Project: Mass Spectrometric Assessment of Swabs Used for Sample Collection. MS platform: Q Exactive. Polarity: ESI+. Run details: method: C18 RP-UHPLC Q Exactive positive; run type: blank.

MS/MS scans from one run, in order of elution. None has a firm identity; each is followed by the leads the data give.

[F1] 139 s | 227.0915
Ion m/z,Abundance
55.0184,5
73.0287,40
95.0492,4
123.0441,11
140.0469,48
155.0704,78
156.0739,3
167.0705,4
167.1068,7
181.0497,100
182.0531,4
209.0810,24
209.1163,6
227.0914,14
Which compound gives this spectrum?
[M+H]+ of C11H14O5, probably COc1cc(C(=O)CCO)cc(OC)c1O. Estimated probability 0.73.
Fragment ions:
227.0914: C11H15O5+ (precursor)
209.0810: C11H13O4+ (H2O lost)
181.0497: C9H9O4+ (C2H6O lost)
155.0704: C8H11O3+ (*c1cc(OC)c(O)c(OC)c1)
140.0469: C7H8O3+•
123.0441: C7H7O2+
73.0287: C3H5O2+
55.0184: C3H3O+
Chance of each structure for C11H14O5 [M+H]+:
73% COc1cc(C(=O)CCO)cc(OC)c1O
27% something else

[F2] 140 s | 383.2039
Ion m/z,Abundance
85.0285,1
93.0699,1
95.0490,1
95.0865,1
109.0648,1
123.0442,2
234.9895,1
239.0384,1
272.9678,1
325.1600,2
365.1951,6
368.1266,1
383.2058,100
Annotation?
Ion formula probably C18H32NaO7+. Estimated probability 0.73.
Fragment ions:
383.2058: C18H32NaO7+ (precursor)
365.1951: C18H30NaO6+ (H2O lost)
123.0442: C7H7O2+
109.0648: C7H9O+
95.0865: C7H11+
95.0490: C6H7O+
93.0699: C7H9+
85.0285: C4H5O2+

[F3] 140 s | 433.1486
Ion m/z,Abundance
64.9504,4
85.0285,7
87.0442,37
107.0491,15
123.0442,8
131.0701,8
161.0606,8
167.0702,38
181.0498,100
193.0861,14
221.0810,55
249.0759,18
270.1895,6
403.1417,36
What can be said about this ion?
Ion C22H25O9+, likely [M+H]+ of C22H24O9; structure open. Estimated probability 0.83.
Fragment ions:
249.0759: C13H13O5+
221.0810: C12H13O4+
193.0861: C11H13O3+
181.0498: C9H9O4+
167.0702: C9H11O3+
161.0606: C10H9O2+
131.0701: C6H11O3+
123.0442: C7H7O2+
107.0491: C7H7O+
87.0442: C4H7O2+
85.0285: C4H5O2+
Chance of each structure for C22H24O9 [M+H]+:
18% C=C(C(=O)c1cc(OC)c(O)c(OC)c1)C(CO)C(=O)c1cc(OC)c(O)c(OC)c1
9% COc1cc(C2OC(=O)C3C(c4cc(OC)c(O)c(OC)c4)OCC23)cc(OC)c1O (in silico)
73% something else

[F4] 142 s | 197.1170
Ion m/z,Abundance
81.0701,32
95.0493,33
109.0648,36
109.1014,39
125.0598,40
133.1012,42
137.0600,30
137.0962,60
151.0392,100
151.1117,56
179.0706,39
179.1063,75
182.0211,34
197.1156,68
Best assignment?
Ion formula C11H17O3+; adduct and structure open. Estimated probability 0.99.
Fragment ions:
197.1156: C11H17O3+ (precursor)
179.1063: C11H15O2+ (H2O lost)
151.1117: C10H15O+ (CH2O2 lost)
137.0962: C9H13O+ (C2H4O2 lost)
137.0600: C8H9O2+ (C3H8O lost)
133.1012: C10H13+ (CH2O2 + H2O lost)
125.0598: C7H9O2+ (C4H8O lost)
109.1014: C8H13+ (C3H4O3 lost)
109.0648: C7H9O+ (C4H8O2 lost)
95.0493: C6H7O+
81.0701: C6H9+

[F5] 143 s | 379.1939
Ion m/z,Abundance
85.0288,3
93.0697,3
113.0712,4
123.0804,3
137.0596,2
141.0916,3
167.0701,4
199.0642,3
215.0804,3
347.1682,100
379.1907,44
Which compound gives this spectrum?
Ion C15H32NaO9+, likely [M+Na]+ of C15H32O9; structure open. This ion alone may not settle the call. Estimated probability 0.72.
Fragment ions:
379.1907: C15H32NaO9+ (precursor)
347.1682: C14H28NaO8+ (CH4O lost)

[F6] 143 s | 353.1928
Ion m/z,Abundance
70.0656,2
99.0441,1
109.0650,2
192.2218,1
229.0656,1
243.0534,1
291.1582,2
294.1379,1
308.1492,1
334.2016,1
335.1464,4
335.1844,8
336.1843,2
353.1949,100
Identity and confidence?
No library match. No formula scored well. By mass alone: 109.0650 C7H9O+, 99.0441 C5H7O2+, 70.0656 C4H8N+.

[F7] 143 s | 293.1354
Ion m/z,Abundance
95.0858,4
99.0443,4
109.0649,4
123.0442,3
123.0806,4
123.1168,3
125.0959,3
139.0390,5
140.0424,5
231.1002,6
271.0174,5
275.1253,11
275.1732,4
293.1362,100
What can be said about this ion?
Ion formula probably C14H22NaO5+. Estimated probability 0.83.
Fragment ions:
293.1362: C14H22NaO5+ (precursor)
275.1253: C14H20NaO4+ (H2O lost)
231.1002: C12H16NaO3+ (C2H6O2 lost)
139.0390: C7H7O3+
123.1168: C9H15+
123.0442: C7H7O2+
109.0649: C7H9O+
99.0443: C5H7O2+
95.0858: C7H11+

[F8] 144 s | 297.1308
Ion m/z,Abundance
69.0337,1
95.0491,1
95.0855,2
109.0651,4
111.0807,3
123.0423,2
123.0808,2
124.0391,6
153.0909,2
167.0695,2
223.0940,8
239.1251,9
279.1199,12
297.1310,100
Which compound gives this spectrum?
Ion formula probably C13H22NaO6+. Estimated probability 0.67.
Fragment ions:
297.1310: C13H22NaO6+ (precursor)
279.1199: C13H20NaO5+ (H2O lost)
239.1251: C11H20NaO4+ (C2H2O2 lost)
223.0940: C10H16NaO4+ (C3H6O2 lost)
167.0695: C9H11O3+
153.0909: C9H13O2+
123.0423: C5H8NaO2+
111.0807: C7H11O+
109.0651: C7H9O+
95.0855: C7H11+
95.0491: C6H7O+
69.0337: C4H5O+

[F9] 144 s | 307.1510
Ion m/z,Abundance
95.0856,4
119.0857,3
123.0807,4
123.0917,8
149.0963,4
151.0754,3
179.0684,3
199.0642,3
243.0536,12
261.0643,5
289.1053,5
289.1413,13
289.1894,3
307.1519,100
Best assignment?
Ion formula C15H24NaO5+; adduct and structure open. This scan alone may not settle the call. Estimated probability 0.92.
Fragment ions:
307.1519: C15H24NaO5+ (precursor)
289.1413: C15H22NaO4+ (H2O lost)
179.0684: C8H12NaO3+
151.0754: C9H11O2+
149.0963: C10H13O+
119.0857: C9H11+
95.0856: C7H11+

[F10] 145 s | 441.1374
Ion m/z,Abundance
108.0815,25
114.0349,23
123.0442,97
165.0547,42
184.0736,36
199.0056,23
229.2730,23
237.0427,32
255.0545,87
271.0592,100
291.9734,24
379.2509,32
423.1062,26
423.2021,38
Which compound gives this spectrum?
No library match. No formula scored well. By mass alone: 123.0442 C7H7O2+, 108.0815 C7H10N+.

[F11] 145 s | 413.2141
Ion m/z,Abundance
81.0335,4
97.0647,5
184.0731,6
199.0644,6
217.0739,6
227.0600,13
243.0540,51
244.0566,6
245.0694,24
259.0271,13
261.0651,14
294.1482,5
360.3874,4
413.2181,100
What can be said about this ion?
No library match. No formula scored well. By mass alone: 97.0647 C6H9O+, 81.0335 C5H5O+.

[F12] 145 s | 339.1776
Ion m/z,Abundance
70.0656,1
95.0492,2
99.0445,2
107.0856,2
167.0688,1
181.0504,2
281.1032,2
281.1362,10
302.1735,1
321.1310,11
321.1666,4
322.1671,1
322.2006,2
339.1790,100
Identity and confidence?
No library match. No formula scored well. Precursor loses H2O to 321.1666. By mass alone: 107.0856 C8H11+, 99.0445 C5H7O2+, 95.0492 C6H7O+, 70.0656 C4H8N+.

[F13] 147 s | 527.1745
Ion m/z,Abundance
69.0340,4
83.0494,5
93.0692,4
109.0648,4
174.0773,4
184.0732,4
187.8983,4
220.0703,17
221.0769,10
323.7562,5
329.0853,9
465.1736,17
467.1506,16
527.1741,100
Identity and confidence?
Ion C22H32NaO13+, likely [M+Na]+ of C22H32O13; structure open. Class: Saccharolipids. This scan alone may not settle the call. Estimated probability 0.89.
Fragment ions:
527.1741: C22H32NaO13+ (precursor)
465.1736: C21H30NaO10+ (CH2O3 lost)
329.0853: C12H18NaO9+
220.0703: C10H13NaO4+•
184.0732: C9H12O4+•
109.0648: C7H9O+
93.0692: C7H9+
83.0494: C5H7O+
69.0340: C4H5O+
Chance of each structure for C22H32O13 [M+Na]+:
8% COc1cc(CCO)cc(OC)c1OC1OC(COC(=O)CC(C)(O)CC(=O)O)C(O)C(O)C1O (in silico)
3% COc1cc(CC(O)CO)ccc1OC1OC(COC(=O)CC(C)(O)CC(=O)O)C(O)C(O)C1O (in silico)
89% something else

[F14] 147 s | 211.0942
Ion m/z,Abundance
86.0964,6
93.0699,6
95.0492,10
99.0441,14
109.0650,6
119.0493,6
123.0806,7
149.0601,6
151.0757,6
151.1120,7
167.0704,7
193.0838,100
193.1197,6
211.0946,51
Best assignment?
Ion C9H16NaO4+, likely [M+Na]+ of C9H16O4; structure open. Estimated probability 0.76.
Fragment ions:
211.0946: C9H16NaO4+ (precursor)
193.0838: C9H14NaO3+ (H2O lost)
151.0757: C9H11O2+ (H5NaO2 lost)
119.0493: C8H7O+ (CH9NaO3 lost)
109.0650: C7H9O+
99.0441: C5H7O2+
95.0492: C6H7O+
93.0699: C7H9+
Chance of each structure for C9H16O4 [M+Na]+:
30% Azelaic acid, O=C(O)CCCCCCCC(=O)O
5% Eucommiol, OCCC1C(CO)=C(CO)CC1O
65% something else

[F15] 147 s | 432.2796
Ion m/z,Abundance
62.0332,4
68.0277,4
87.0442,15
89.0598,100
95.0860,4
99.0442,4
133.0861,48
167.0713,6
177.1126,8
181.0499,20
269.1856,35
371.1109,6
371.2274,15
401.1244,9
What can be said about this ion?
[M+NH4]+ of C18H38O10, probably Nonaethylene glycol, OCCOCCOCCOCCOCCOCCOCCOCCOCCO. Class: Organooxygen compounds. Estimated probability 0.81.
Fragment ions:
371.2274: C16H35O9+ (*OCCOCCOCCOCCOCCOCCOCCOCCO)
181.0499: C9H9O4+
177.1126: C8H17O4+ (*CCOCCOCCOCCO)
167.0713: C9H11O3+
133.0861: C6H13O3+ (*CCOCCOCCO)
95.0860: C7H11+
89.0598: C4H9O2+ (*CCOCCO)
87.0442: C4H7O2+
Chance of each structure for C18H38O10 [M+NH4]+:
81% Nonaethylene glycol, OCCOCCOCCOCCOCCOCCOCCOCCOCCO
19% something else

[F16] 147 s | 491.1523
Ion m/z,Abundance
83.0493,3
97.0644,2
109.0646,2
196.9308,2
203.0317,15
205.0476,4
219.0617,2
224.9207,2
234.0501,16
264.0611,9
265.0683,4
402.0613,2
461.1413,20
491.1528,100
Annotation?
Ion C22H28NaO11+, likely [M+Na]+ of C22H28O11; structure open. Estimated probability 0.89.
Fragment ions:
491.1528: C22H28NaO11+ (precursor)
461.1413: C21H26NaO10+ (CH2O lost)
265.0683: C11H14NaO6+
264.0611: C11H13NaO6+•
234.0501: C10H11NaO5+•
205.0476: C9H10NaO4+
203.0317: C9H8NaO4+
109.0646: C7H9O+
97.0644: C6H9O+
83.0493: C5H7O+
Chance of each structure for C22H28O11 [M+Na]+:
20% COc1cc(C(O)C(CO)Oc2c(OC)cc(C(=O)C(O)CO)cc2OC)cc(OC)c1O (in silico)
80% something else

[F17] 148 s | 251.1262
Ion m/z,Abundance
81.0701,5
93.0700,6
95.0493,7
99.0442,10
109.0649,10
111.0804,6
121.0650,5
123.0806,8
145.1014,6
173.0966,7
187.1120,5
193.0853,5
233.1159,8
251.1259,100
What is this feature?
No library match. Ranked ion formulas (unconfirmed): C12H20NaO4+ (score 0.09, explains 86%). Precursor loses H2O to 233.1159. By mass alone: 145.1014 C11H13+, 121.0650 C8H9O+, 111.0804 C7H11O+, 109.0649 C7H9O+, 99.0442 C5H7O2+, 95.0493 C6H7O+, 93.0700 C7H9+, 81.0701 C6H9+.

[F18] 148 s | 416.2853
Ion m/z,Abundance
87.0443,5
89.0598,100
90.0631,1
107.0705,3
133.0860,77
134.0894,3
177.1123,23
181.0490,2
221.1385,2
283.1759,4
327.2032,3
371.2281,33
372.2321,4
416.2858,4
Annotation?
Ion C18H42NO9+, likely [M+NH4]+ of C18H38O9; structure open. Class: Organooxygen compounds. Estimated probability 0.84.
Fragment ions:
416.2858: C18H42NO9+ (precursor)
371.2281: C16H35O9+ (C2H7N lost)
283.1759: C12H27O7+
177.1123: C8H17O4+
133.0860: C6H13O3+
89.0598: C4H9O2+
87.0443: C4H7O2+
Chance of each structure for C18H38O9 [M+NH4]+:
41% 3,6,9,12,15,18,21,24-octaoxahexacosan-1-ol, CCOCCOCCOCCOCCOCCOCCOCCOCCO
59% something else

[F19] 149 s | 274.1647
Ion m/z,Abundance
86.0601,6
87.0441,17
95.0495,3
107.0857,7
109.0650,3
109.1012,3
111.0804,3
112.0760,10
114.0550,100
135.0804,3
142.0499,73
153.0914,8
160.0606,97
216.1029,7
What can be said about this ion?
Ion C13H24NO5+, likely [M+H]+ of C13H23NO5; structure open. Class: Carboxylic acids and derivatives. Estimated probability 0.81.
Fragment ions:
160.0606: C6H10NO4+
153.0914: C9H13O2+
142.0499: C6H8NO3+
114.0550: C5H8NO2+
112.0760: C6H10NO+
107.0857: C8H11+
87.0441: C4H7O2+
86.0601: C4H8NO+

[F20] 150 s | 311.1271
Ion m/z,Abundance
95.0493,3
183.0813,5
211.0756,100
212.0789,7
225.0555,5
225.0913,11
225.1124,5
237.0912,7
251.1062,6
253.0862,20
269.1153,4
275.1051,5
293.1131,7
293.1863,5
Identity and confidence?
Ion C19H19O4+, likely [M+H]+ of C19H18O4; structure open. Estimated probability 0.78.
Fragment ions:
253.0862: C16H13O3+ (C3H6O lost)
251.1062: C17H15O2+ (C2H4O2 lost)
237.0912: C16H13O2+ (C3H6O2 lost)
225.0913: C15H13O2+ (C4H6O2 lost)
225.0555: C14H9O3+ (C5H10O lost)
211.0756: C14H11O2+
183.0813: C13H11O+
Chance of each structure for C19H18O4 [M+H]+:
11% O=C1CCc2ccc(O)c(c2)-c2cc(ccc2O)CCC(=O)C1 (in silico)
6% O=C1C=CC(O)Cc2ccc(O)c(c2)-c2cc(ccc2O)CC1
83% something else

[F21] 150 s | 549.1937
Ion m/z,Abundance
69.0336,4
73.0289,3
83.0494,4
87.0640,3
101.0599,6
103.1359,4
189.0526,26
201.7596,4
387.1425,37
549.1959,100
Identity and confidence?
Ion formula probably C25H34NaO12+. Estimated probability 0.69.
Fragment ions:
549.1959: C25H34NaO12+ (precursor)
387.1425: C19H24NaO7+
189.0526: C9H10NaO3+
101.0599: C5H9O2+
83.0494: C5H7O+
73.0289: C3H5O2+
69.0336: C4H5O+

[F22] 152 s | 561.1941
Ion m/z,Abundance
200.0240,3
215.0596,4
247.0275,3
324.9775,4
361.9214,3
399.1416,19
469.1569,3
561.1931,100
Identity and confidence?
Ion formula probably C26H34NaO12+. Estimated probability 0.87.
Fragment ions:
561.1931: C26H34NaO12+ (precursor)
399.1416: C20H24NaO7+
Chance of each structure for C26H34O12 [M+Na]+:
14% Diosbulbinoside F, COC(=O)C1CC(O)CC2C1=C(OC1OC(CO)C(O)C(O)C1O)CC1C(=O)OC(c3ccoc3)CC12C
86% something else

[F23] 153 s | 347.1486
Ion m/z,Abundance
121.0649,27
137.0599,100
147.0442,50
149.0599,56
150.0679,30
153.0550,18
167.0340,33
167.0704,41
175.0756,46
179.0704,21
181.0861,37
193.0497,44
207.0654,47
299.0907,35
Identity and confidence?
Ion formula C19H23O6+; adduct and structure open. This scan alone may not settle the call. Estimated probability 0.96.
Fragment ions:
299.0907: C17H15O5+ (C2H8O lost)
207.0654: C11H11O4+
193.0497: C10H9O4+
181.0861: C10H13O3+
179.0704: C10H11O3+
175.0756: C11H11O2+
167.0704: C9H11O3+
167.0340: C8H7O4+
153.0550: C8H9O3+
150.0679: C9H10O2+•
149.0599: C9H9O2+
147.0442: C9H7O2+
137.0599: C8H9O2+
121.0649: C8H9O+

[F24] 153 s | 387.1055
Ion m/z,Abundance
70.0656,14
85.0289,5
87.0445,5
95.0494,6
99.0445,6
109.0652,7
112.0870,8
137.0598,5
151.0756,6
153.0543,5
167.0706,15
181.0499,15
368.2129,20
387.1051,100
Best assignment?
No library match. No formula scored well. By mass alone: 167.0706 C9H11O3+, 112.0870 C5H10N3+, 109.0652 C7H9O+, 99.0445 C5H7O2+, 95.0494 C6H7O+, 87.0445 C4H7O2+, 85.0289 C4H5O2+, 70.0656 C4H8N+.

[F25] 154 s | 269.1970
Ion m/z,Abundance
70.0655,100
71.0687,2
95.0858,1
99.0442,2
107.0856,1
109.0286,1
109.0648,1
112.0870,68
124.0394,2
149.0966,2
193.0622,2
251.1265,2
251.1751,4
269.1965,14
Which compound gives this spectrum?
Ion formula probably C13H25N4O2+. This scan alone may not settle the call. Estimated probability 0.69.
Fragment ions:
269.1965: C13H25N4O2+ (precursor)
112.0870: C5H10N3+
70.0655: C4H8N+

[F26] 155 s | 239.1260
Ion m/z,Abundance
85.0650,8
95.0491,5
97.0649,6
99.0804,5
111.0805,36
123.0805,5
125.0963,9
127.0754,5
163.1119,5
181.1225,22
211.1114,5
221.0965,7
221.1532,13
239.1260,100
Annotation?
Ion formula probably C11H20NaO4+. This ion alone may not settle the call. Estimated probability 0.69.
Fragment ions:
239.1260: C11H20NaO4+ (precursor)
181.1225: C11H17O2+ (H3NaO2 lost)
163.1119: C11H15O+ (H5NaO3 lost)
127.0754: C7H11O2+
111.0805: C7H11O+
99.0804: C6H11O+
97.0649: C6H9O+
95.0491: C6H7O+
85.0650: C5H9O+

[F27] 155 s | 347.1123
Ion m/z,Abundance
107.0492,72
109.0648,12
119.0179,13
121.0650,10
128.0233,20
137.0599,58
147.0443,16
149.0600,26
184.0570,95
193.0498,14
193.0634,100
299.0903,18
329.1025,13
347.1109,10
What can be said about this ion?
Ion C18H19O7+, likely [M+H]+ of C18H18O7; structure open. Estimated probability 0.85.
Fragment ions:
347.1109: C18H19O7+ (precursor)
329.1025: C18H17O6+ (H2O lost)
299.0903: C17H15O5+ (CH4O2 lost)
193.0498: C10H9O4+
149.0600: C9H9O2+
147.0443: C9H7O2+
137.0599: C8H9O2+
121.0650: C8H9O+
109.0648: C7H9O+
107.0492: C7H7O+

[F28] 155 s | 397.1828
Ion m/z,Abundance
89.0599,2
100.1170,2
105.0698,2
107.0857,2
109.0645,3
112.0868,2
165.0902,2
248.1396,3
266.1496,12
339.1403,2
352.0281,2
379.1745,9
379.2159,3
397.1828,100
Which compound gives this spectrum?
Ion formula probably C18H30NaO8+. Estimated probability 0.81.
Fragment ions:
397.1828: C18H30NaO8+ (precursor)
379.1745: C18H28NaO7+ (H2O lost)
339.1403: C15H24NaO7+ (C3H6O lost)
165.0902: C10H13O2+
109.0645: C7H9O+
107.0857: C8H11+
105.0698: C8H9+
89.0599: C4H9O2+

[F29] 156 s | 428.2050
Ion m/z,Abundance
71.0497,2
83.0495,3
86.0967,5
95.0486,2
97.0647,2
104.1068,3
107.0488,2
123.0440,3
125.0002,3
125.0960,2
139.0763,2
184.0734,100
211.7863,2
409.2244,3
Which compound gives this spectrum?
Tentatively the lipid LPC 9:1;O2 (C17H34NO9P, [M+H]+). Estimated probability 0.50.
Fragment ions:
184.0734: C5H15NO4P+
86.0967: C5H12N+
